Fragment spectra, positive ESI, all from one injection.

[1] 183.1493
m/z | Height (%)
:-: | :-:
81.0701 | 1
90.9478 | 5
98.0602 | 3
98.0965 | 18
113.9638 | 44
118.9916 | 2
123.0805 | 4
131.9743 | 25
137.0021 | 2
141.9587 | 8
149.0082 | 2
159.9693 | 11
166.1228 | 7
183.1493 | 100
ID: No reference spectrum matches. No confident formula. Losses from the precursor: NH3 to 166.1228. Low-mass fragments fit 166.1228 C10H16NO+, 98.0965 C6H12N+, 98.0602 C5H8NO+. Elutes at 1.0 min.

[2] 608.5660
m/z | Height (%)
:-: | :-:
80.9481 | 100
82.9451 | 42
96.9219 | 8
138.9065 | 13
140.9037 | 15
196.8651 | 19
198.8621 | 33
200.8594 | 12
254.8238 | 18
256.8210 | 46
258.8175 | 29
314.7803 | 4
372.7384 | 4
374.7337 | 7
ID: Reads as inorganic or metal-containing ion. Estimated probability 0.80. Elutes at 0.7 min.

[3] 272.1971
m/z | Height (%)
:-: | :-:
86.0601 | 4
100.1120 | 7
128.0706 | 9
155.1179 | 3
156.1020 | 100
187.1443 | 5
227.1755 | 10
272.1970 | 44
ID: Tentative composition C13H26N3O3+. Another ion of the same compound would help confirm this. Estimated probability 0.67. Elutes at 0.9 min.
Assigned peaks: 86.0601 C4H8NO+; 100.1120 C6H14N+; 128.0706 C6H10NO2+; 156.1020 C8H14NO2+; 187.1443 C9H19N2O2+ loss of C4H7NO; 227.1755 C12H23N2O2+ loss of CH3NO; 272.1970 precursor

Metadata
Study organism: Coral
Acquired on: Q Exactive
Data set: Coral Organelles
